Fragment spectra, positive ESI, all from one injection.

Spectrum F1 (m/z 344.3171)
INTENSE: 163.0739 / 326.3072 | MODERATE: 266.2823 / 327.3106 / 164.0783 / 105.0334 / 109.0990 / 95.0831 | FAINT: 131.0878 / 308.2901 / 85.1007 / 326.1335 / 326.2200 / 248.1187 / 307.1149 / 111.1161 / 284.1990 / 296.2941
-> Composition C20H42NO3+; not identified further. Retention 387 s.

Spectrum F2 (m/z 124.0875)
INTENSE: 124.0865 [precursor] | FAINT: 84.0561 [C3H6N3+ (C3H4 lost)] / 107.0570
-> Ion formula probably C6H10N3+. A better scan would help confirm this. Retention 387 s.
Ranked candidates for C6H9N3 [M+H]+: 2-amino-4,6-dimethylpyrimidine, Cc1cc(C)nc(N)n1: 0.26; 2,5-dimethylpyrimidin-4-amine, Cc1ncc(C)c(N)n1: 0.05; 3,3'-Iminobispropanenitrile, N#CCCNCCC#N: 0.03; something else: 0.66

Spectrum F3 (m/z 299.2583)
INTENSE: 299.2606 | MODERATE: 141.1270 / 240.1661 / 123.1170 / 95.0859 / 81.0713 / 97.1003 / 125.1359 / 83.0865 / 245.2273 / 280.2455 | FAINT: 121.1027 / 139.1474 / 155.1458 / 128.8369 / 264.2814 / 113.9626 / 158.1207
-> Composition C18H35O3+; not identified further. Retention 388 s.

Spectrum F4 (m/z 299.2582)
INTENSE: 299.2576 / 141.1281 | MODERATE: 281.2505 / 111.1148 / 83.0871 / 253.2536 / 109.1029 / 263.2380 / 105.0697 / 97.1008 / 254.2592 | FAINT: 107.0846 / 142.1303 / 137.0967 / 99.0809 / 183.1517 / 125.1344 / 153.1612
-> Likely formula C18H34O3 ([M+H]+, ion C18H35O3+). Retention 389 s.

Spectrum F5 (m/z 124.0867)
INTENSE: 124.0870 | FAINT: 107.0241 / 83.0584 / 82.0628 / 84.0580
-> Composition C6H10N3+; not identified further. Retention 391 s.

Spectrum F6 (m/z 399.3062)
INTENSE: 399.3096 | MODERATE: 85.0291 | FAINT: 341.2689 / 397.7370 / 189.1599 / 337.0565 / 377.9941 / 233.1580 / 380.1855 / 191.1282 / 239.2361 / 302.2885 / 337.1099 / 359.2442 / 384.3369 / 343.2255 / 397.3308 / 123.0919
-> Ion formula probably C21H44NaO5+. This ion alone may not settle the call. Retention 393 s.

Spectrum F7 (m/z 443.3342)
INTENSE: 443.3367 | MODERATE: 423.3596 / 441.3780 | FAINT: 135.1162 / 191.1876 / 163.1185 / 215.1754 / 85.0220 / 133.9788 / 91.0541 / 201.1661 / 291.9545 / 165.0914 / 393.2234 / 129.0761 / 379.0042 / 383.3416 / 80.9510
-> Low-mass fragments fit 91.0541 C7H7+. Commonly read as 91.0541 (benzyl or tropylium), though other structures fit. Retention 393 s.

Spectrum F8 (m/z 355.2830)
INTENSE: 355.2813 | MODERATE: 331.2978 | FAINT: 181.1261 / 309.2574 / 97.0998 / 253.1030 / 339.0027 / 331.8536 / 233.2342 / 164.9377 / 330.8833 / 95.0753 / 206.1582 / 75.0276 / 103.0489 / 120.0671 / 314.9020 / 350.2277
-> Ion formula probably C21H39O4+. A better scan would help confirm this. Retention 394 s.

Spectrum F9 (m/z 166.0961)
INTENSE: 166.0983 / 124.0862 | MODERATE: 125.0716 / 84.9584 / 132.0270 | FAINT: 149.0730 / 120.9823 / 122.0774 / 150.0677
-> Mass differences fit C2H2O to 124.0862. Retention 396 s.

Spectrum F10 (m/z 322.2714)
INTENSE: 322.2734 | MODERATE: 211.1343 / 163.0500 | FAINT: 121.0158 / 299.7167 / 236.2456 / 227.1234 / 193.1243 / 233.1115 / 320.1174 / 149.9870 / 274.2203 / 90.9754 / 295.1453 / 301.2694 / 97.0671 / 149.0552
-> Ion formula probably C20H36NO2+. A better scan would help confirm this. Retention 397 s.

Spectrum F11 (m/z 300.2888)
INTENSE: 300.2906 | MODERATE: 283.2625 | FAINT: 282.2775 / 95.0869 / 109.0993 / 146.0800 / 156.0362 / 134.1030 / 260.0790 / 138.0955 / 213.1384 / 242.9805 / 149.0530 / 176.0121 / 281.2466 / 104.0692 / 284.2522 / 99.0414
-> Tentatively Palmitoylethanolamide, CCCCCCCCCCCCCCCC(=O)NCCO or a related isomer (C18H37NO2, [M+H]+). Retention 398 s.

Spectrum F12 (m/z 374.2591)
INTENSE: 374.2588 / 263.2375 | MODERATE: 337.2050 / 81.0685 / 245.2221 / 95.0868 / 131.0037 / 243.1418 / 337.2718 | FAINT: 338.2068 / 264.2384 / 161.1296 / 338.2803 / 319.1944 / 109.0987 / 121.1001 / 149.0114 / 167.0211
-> Mass differences fit HCl to 338.2803. Low-mass fragments fit 95.0868 C7H11+. Retention 399 s.

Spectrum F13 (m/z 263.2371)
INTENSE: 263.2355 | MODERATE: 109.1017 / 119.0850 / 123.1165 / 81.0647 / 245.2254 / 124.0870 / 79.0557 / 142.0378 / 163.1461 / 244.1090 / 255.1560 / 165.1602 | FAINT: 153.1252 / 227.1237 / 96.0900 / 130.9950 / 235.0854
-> Composition C18H31O+; not identified further. May be an in-source fragment. Retention 400 s.

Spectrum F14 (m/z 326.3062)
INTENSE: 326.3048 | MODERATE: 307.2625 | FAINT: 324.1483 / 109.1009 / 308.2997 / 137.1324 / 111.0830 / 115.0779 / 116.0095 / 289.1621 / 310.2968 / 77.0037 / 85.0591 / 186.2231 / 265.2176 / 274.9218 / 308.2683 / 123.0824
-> Composition C20H40NO2+; not identified further. Retention 406 s.

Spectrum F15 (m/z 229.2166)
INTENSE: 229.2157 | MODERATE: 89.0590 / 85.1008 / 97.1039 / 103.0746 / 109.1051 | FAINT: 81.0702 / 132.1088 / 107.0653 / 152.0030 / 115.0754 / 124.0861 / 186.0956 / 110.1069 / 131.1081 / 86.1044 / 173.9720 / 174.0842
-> Composition C14H29O2+; not identified further. Retention 410 s.

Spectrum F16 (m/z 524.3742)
INTENSE: 184.0743 / 524.3707 [precursor] | MODERATE: 185.0781 | FAINT: 322.9547 / 210.0036 / 260.9546 / 186.9204 / 193.0827 / 320.8802 / 505.7502 / 126.0034 / 285.1718 / 235.1329 [C14H19O3+] / 272.0229 / 339.1210 / 401.0530 / 367.2561 / 472.2595
-> Ion formula probably C26H55NO7P+. Class: Glycerophospholipids. Retention 413 s.

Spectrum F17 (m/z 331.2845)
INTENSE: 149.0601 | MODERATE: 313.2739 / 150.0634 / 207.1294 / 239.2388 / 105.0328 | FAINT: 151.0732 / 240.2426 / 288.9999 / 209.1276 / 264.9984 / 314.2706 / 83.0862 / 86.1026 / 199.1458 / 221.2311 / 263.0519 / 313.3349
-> Composition C19H39O4+; not identified further. A better scan would help confirm this. Retention 417 s.

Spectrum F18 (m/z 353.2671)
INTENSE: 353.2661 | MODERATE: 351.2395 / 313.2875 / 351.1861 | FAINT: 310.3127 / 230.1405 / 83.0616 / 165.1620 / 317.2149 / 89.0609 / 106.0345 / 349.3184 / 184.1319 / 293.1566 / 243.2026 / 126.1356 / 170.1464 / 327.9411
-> Ion formula probably C21H37O4+. A better scan would help confirm this. Retention 422 s.

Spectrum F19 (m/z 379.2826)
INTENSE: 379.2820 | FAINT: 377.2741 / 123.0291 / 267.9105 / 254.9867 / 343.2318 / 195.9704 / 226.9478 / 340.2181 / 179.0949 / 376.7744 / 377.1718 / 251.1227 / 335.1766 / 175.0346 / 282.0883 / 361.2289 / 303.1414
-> Ion formula probably C23H39O4+. A better scan would help confirm this. Retention 424 s.

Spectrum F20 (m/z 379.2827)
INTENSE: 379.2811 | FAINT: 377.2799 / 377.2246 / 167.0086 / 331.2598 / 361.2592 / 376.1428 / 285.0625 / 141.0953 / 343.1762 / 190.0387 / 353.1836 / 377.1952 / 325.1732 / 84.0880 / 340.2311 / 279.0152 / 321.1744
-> Ion formula probably C23H39O4+. A better scan would help confirm this. Retention 426 s.

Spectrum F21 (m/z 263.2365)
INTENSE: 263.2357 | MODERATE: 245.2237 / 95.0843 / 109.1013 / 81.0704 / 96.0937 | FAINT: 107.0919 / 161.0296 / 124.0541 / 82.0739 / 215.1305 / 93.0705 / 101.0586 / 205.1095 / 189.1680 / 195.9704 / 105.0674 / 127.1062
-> Composition C18H31O+; not identified further. Retention 429 s.

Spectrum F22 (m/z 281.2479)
INTENSE: 263.2372 [C18H31O+ (H2O lost)] / 97.1005 [C7H13+] / 83.0844 [C6H11+] / 245.2279 [C18H29+ (2 H2O lost)] | MODERATE: 95.0881 / 264.2396 / 165.1252 / 151.1097 / 111.1170 [C8H15+] / 137.0933 / 147.1159 [C11H15+] / 133.1001 [C10H13+] / 189.1593 / 151.1498 / 119.0857 [C9H11+] / 175.1475 / 125.1305 / 149.1323 [C11H17+]
-> Likely formula C18H32O2 ([M+H]+, ion C18H33O2+). Class: Fatty Acyls. Retention 429 s.

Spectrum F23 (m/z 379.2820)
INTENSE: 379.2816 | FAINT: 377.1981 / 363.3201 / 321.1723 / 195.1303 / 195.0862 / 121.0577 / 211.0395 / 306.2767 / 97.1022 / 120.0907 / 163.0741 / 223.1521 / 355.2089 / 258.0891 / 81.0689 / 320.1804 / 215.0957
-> Composition C21H40NaO4+; not identified further. This ion alone may not settle the call. Retention 431 s.

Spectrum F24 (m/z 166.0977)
INTENSE: 124.0870 [C6H10N3+ (C2H2O lost)] / 166.0977 [precursor] | FAINT: 158.0119 / 151.0120 / 125.1036 / 120.0818
-> Likely formula C8H11N3O ([M+H]+, ion C8H12N3O+). Retention 431 s.

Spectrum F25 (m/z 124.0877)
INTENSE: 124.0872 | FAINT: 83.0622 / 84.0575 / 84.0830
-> Ion formula probably C6H10N3+. A better scan would help confirm this. Retention 433 s.

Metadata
Species: Homo sapiens
MS platform: impact
Run details: method: C18 reverse phase, ESI positive, Maxis Impact HD; time: day 18; clinical group: healthy; material: feces; extract: ethanol-water (9:1)
Dataset: Malawi Legume Study
